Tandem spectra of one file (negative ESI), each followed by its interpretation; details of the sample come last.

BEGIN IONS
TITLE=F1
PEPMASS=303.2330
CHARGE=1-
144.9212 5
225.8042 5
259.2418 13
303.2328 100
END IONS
Ion formula C20H31O2-; adduct and structure open. Possibly formed in the source. RT 10.6 min. Energy setting: 25.

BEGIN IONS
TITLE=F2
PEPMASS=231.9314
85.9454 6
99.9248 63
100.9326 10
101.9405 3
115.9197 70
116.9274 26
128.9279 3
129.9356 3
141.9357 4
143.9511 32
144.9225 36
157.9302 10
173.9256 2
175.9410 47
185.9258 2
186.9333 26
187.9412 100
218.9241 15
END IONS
Reads as inorganic or metal-containing ion. RT 10.2 min. Energy setting: 25.

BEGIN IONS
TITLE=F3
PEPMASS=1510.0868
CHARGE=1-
140.0105 5
196.0367 4
259.2428 4 C19H31-
279.2325 100 C18H31O2-
280.2360 9
283.2642 72 C18H35O2-
301.1982 3
301.2336 7
303.2327 88 C20H31O2-
462.2975 4
480.3103 14
623.1457 3
742.4031 4
742.5405 59
743.5375 7
744.5428 5
766.5377 69
1274.5725 3
END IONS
Ion formula probably C84H155N2O16P2-. This ion alone may not settle the call. RT 10.4 min. Energy setting: 25.

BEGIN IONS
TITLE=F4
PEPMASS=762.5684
140.0109 3
229.1954 2
255.2327 100 C16H31O2-
283.2413 11
303.2324 6 C20H31O2-
327.2328 30 C22H31O2-
329.2479 11 C22H33O2-
446.3031 3
452.2791 6 C21H43NO7P-
464.3141 7 C23H47NO6P-
702.5450 39 C39H77NO7P- (loss of C2H4O2)
END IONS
Ion C41H81NO9P-, likely [M+HCOO]- of C40H80NO7P; structure open. Class: Glycerophospholipids. The spectrum may be mixed. RT 10.2 min. Energy setting: 25.

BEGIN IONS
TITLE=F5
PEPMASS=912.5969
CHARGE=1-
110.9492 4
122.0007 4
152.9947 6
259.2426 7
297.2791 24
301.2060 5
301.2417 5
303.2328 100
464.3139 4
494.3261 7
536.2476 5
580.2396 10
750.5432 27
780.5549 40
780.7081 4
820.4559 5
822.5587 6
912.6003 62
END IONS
Neutral losses: C5H8O4 to 780.5549, C6H10O5 to 750.5432. RT 10.3 min. Energy setting: 25.

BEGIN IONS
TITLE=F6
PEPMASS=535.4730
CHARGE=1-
107.8968 5
182.8226 6
223.2060 13 C15H27O-
234.7462 5
267.1970 35 C16H27O3-
271.2276 33 C16H31O3-
281.2477 100 C18H33O2-
285.2079 14
301.2051 8
301.2366 8
535.4711 68 precursor
END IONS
Ion C34H63O4-, likely [M-H]- of C34H64O4; structure open. Class: Fatty Acyls. RT 10.5 min. Energy setting: 25.
Ranked candidates for C34H64O4 [M-H]-: 2-[(Z)-octadec-9-enoyl]oxyhexadecanoic acid, CCCCCCCCC=CCCCCCCCC(=O)OC(CCCCCCCCCCCCCC)C(=O)O, p=0.19; 3-[(Z)-octadec-9-enoyl]oxyhexadecanoic acid, CCCCCCCCC=CCCCCCCCC(=O)OC(CCCCCCCCCCCCC)CC(=O)O, p=0.07; 16-[(Z)-octadec-9-enoyl]oxyhexadecanoic acid, CCCCCCCCC=CCCCCCCCC(=O)OCCCCCCCCCCCCCCCC(=O)O, p=0.04; 14-[(Z)-octadec-9-enoyl]oxyhexadecanoic acid, CCCCCCCCC=CCCCCCCCC(=O)OC(CC)CCCCCCCCCCCCC(=O)O, p=0.03; not listed, p=0.67

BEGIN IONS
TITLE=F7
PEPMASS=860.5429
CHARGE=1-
88.0613 2
140.0109 4
196.0376 4
283.2646 48 C18H35O2-
285.2591 18 C21H33-
301.2156 4 C18H30NaO2-
329.2485 100 C22H33O2-
480.3100 13
792.5546 73 C45H79NO8P- (loss of CHNaO2)
860.5398 5 precursor
END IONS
Likely the lipid PE 40:5 (C45H80NO8P, [M-H+HCOONa]-). This ion alone may not settle the call. RT 10.5 min. Energy setting: 25.

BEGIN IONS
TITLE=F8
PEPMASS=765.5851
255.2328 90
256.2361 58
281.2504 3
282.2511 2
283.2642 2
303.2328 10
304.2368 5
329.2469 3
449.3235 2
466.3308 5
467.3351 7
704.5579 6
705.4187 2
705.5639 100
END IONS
Ion formula C41H83NO9P-; adduct and structure open. The selected precursor is its M+1 isotope peak. RT 10.4 min. Energy setting: 25.

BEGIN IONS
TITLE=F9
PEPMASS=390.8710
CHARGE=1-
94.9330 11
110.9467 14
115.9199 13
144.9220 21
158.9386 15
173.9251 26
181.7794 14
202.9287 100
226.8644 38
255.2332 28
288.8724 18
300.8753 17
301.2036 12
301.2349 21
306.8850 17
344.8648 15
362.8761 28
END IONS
Reads as inorganic or metal-containing ion. RT 10.5 min. Energy setting: 25.

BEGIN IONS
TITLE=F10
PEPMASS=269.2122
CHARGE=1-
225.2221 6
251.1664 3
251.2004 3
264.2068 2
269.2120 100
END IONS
Ion formula C16H29O3-; adduct and structure open. RT 10.5 min. Energy setting: 25.

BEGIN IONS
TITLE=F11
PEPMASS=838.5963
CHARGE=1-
78.9580 4 O3P-
152.9950 8 C3H6O5P-
259.2433 6 C19H31-
283.2640 16 C18H35O2-
301.2328 4
303.2328 100 C20H31O2-
311.2968 3
331.2648 5 C22H35O2-
419.2585 13 C28H35O3-
437.2690 4 C28H37O4-
474.3357 4 C25H49NO5P-
492.3459 16 C25H51NO6P-
751.5276 17 C43H76O8P- (loss of C4H9NO)
778.5759 62 C45H81NO7P- (loss of C2H4O2)
778.7394 2
END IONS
Ion C47H85NO9P-, likely [M+HCOO]- of C46H84NO7P; structure open. Class: Glycerophospholipids. RT 10.3 min. Energy setting: 25.

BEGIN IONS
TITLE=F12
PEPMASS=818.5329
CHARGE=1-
259.2428 6 C19H31-
269.2481 2
281.2483 6 C18H33O2-
295.2643 2
301.2158 2
303.2329 100 C20H31O2-
309.2795 3
329.2481 4
446.3027 5
464.3147 15
750.5449 57 C43H77NO7P- (loss of CHNaO2)
758.5761 7
END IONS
Likely the lipid PE O-38:5 (C43H78NO7P, [M-H+HCOONa]-). This ion alone may not settle the call. RT 10.6 min. Energy setting: 25.

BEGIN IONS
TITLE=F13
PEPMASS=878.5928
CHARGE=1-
90.9518 3
112.9845 7
168.0418 4
199.1542 3
224.0083 3
279.2328 100 C18H31O2-
283.2681 64
301.2014 4
301.2408 6
303.2324 3
327.2325 72 C22H31O2-
428.0433 3
480.3102 7
508.3401 13 C25H51NO7P-
742.5403 87
810.5162 13
818.5707 65 C47H81NO8P- (loss of C2H4O2)
832.5142 4
END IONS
Likely the lipid PC 40:6 (C48H84NO8P, [M+HCOO]-). RT 10.5 min. Energy setting: 25.

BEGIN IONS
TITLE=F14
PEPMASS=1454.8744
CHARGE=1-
75.0076 5
87.0076 25
89.0232 3
101.0233 7
113.0235 4 C5H5O3-
116.0343 5 C4H6NO3-
119.0338 3
143.0342 3 C6H7O4-
154.0504 4 C7H8NO3-
158.0450 13 C6H8NO4-
218.0668 5 C8H12NO6-
262.0934 6 C10H16NO7-
306.0830 73 C11H16NO9-
620.5997 4
782.6514 3
944.7052 5 C52H98NO13-
1147.7844 14
1454.8733 100 precursor
END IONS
Tentatively CCCCCCCCCCCCCC=CC(O)C(COC1OC(CO)C(OC2OC(CO)C(OC3OC(CO)C(O)C(O)C3NC(C)=O)C(OC3(C(=O)O)CC(O)C(NC(=O)CO)C(C(O)C(O)CO)O3)C2O)C(O)C1O)NC(=O)CCCCCCCCCCCCCCCCCCCCC or a related isomer (C71H129N3O27, [M-H]-). Class: Sphingolipids. RT 10.3 min. Energy setting: 25.
Ranked candidates for C71H129N3O27 [M-H]-: CCCCCCCCCCCCCC=CC(O)C(COC1OC(CO)C(OC2OC(CO)C(OC3OC(CO)C(O)C(O)C3NC(C)=O)C(OC3(C(=O)O)CC(O)C(NC(=O)CO)C(C(O)C(O)CO)O3)C2O)C(O)C1O)NC(=O)CCCCCCCCCCCCCCCCCCCCC, p=0.16; not listed, p=0.84

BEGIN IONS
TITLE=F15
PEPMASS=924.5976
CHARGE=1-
78.9581 4
86.0971 4 C5H12N-
91.9542 3
112.9846 76
152.9948 15 C3H6O5P-
181.0957 3
225.8011 3
227.1906 3
283.2642 49 C18H35O2-
285.2589 19 C21H33-
301.2037 8
329.2483 100 C22H33O2-
419.2570 6 C21H40O6P-
480.3112 10 C30H42NO4-
654.8526 3
792.5574 66
834.5616 6
924.5988 76 precursor
END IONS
Ion formula probably C50H87NO12P-. RT 10.3 min. Energy setting: 25.

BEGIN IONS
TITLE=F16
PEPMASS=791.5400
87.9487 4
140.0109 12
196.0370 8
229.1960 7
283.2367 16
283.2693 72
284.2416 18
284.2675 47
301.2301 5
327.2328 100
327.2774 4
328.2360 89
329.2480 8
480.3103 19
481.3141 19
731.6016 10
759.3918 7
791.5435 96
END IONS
Ion formula probably C45H77NO8P-. The selected precursor is its M+1 isotope peak. RT 10.2 min. Energy setting: 25.

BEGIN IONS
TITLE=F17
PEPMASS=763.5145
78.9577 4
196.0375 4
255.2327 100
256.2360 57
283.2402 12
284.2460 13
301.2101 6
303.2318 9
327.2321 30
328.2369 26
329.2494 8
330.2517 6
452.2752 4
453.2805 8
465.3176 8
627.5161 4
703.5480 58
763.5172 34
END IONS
Ion formula C43H73NO8P-; adduct and structure open. The selected precursor is its M+1 isotope peak. The spectrum may be mixed. RT 10.2 min. Energy setting: 25.

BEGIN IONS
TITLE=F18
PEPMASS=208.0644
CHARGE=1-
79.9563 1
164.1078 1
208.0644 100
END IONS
[M-H]- of C7H15NO4S, probably 3[N-Morpholino]propane sulfonic acid, O=S(=O)(O)CCCN1CCOCC1. A better scan would help confirm this. RT 10.5 min. Energy setting: 25.
Ranked candidates for C7H15NO4S [M-H]-: 3[N-Morpholino]propane sulfonic acid, O=S(=O)(O)CCCN1CCOCC1, p=0.87; not listed, p=0.13

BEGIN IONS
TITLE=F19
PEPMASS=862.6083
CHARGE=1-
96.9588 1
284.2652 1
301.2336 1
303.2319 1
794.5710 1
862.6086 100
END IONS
Ion formula probably C46H88NO11S-. RT 10.5 min. Energy setting: 25.

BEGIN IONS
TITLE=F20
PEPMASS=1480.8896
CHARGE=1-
75.0076 6
87.0077 27
89.0233 4
100.0393 3
101.0234 9 C4H5O3-
113.0236 6 C5H5O3-
116.0343 6 C4H6NO3-
143.0340 4 C6H7O4-
154.0500 5 C7H8NO3-
158.0450 15 C6H8NO4-
202.0715 4 C8H12NO5-
218.0668 5 C8H12NO6-
262.0931 7 C10H16NO7-
306.0830 82 C11H16NO9-
646.6151 5
970.7250 5
1173.8005 14
1480.8888 100 precursor
END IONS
Tentatively CCCCCCCCC=CCCCCCCCCCCCCCC(=O)NC(COC1OC(CO)C(OC2OC(CO)C(OC3OC(CO)C(O)C(O)C3NC(C)=O)C(OC3(C(=O)O)CC(O)C(NC(=O)CO)C(C(O)C(O)CO)O3)C2O)C(O)C1O)C(O)C=CCCCCCCCCCCCCC or a related isomer (C73H131N3O27, [M-H]-). RT 10.2 min. Energy setting: 25.
Ranked candidates for C73H131N3O27 [M-H]-: CCCCCCCCC=CCCCCCCCCCCCCCC(=O)NC(COC1OC(CO)C(OC2OC(CO)C(OC3OC(CO)C(O)C(O)C3NC(C)=O)C(OC3(C(=O)O)CC(O)C(NC(=O)CO)C(C(O)C(O)CO)O3)C2O)C(O)C1O)C(O)C=CCCCCCCCCCCCCC, p=0.59; not listed, p=0.41

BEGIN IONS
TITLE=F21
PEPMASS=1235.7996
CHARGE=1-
77.0672 3
78.9579 4
81.0531 3
87.0075 28
89.0230 4
142.0501 5 C6H8NO3-
152.9951 12
168.0679 4
229.8096 4
250.9589 3
279.2341 5
289.3559 3
290.0876 100 C11H16NO8-
301.2092 3
375.3435 3
416.2231 4 C27H30NO3-
1235.7968 89 precursor
END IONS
Ion C63H115N2O21-, likely [M-H]- of C63H116N2O21; structure open. Class: Sphingolipids. A better scan would help confirm this. RT 10.4 min. Energy setting: 25.
Ranked candidates for C63H116N2O21 [M-H]-: GM3 d18:1/22:0, CCCCCCCCCCCCCC=CC(O)C(COC1OC(CO)C(OC2OC(CO)C(O)C(OC3(C(=O)O)CC(O)C(NC(C)=O)C(C(O)C(O)CO)O3)C2O)C(O)C1O)NC(=O)CCCCCCCCCCCCCCCCCCCCC, p=0.16; GM3 d20:0/20:1, CCCCCCCCC=CCCCCCCCCCC(=O)NC(COC1OC(CO)C(OC2OC(CO)C(O)C(OC3(C(=O)O)CC(O)C(NC(C)=O)C(C(O)C(O)CO)O3)C2O)C(O)C1O)C(O)CCCCCCCCCCCCCCCCC, p=0.12; CCCCCCCCCCCCCCCCCC=CC(O)C(COC1OC(CO)C(OC2OC(CO)C(O)C(OC3(C(=O)O)CC(O)C(NC(C)=O)C(C(O)C(O)CO)O3)C2O)C(O)C1O)NC(=O)CCCCCCCCCCCCCCCCC, p=0.03; CCCCCCCCCCCCCCCCCCCC=CC(O)C(COC1OC(CO)C(OC2OC(CO)C(O)C(OC3(C(=O)O)CC(O)C(NC(C)=O)C(C(O)C(O)CO)O3)C2O)C(O)C1O)NC(=O)CCCCCCCCCCCCCCC, p=0.03; CCCCCCCCCCCC=CC(O)C(COC1OC(CO)C(OC2OC(CO)C(O)C(OC3(C(=O)O)CC(O)C(NC(C)=O)C(C(O)C(O)CO)O3)C2O)C(O)C1O)NC(=O)CCCCCCCCCCCCCCCCCCCCCCC, p=0.03; not listed, p=0.63

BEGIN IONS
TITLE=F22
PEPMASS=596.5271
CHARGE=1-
144.9227 16
301.2260 62
550.5197 100 C35H68NO3- (loss of CH2O2)
END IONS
Ion formula probably C36H70NO5-. Class: Sphingolipids. RT 10.6 min. Energy setting: 25.

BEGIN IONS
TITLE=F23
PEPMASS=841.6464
78.9577 3
168.0423 11 C4H11NO4P-
781.6234 100 C45H86N2O6P- (loss of C2H4O2)
END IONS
Ion formula probably C47H90N2O8P-. RT 10.4 min. Energy setting: 25.

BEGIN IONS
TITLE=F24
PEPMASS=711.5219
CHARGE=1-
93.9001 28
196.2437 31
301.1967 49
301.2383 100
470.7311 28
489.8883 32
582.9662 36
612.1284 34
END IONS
Ion formula probably C44H71O7-. A better scan would help confirm this. Some main peaks are unassigned, so the spectrum may be mixed. RT 10.6 min. Energy setting: 25.

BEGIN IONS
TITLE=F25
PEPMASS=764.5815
255.2329 100 C16H31O2-
281.2497 2
303.2329 5 C20H31O2-
448.3203 3
466.3305 9 C23H49NO6P-
704.5607 73 C39H79NO7P- (loss of C2H4O2)
END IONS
Ion C41H83NO9P-, likely [M+HCOO]- of C40H82NO7P; structure open. Class: Glycerophospholipids. RT 10.4 min. Energy setting: 25.

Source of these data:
Source: Mus musculus
MS platform: Thermo Q Exactive Plus Orbitrap
Preparation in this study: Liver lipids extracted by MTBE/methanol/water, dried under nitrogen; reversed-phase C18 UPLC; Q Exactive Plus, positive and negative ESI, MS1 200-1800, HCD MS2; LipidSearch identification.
Sample metadata: material: liver; genotype: wild type; treatment: 24 h fasting, no NAC; method: negative mode, reversed phase C18; chromatography: Reversed phase; ACQUITY UPLC CSH C18 (100 x 2.1mm,1.7um)
Project: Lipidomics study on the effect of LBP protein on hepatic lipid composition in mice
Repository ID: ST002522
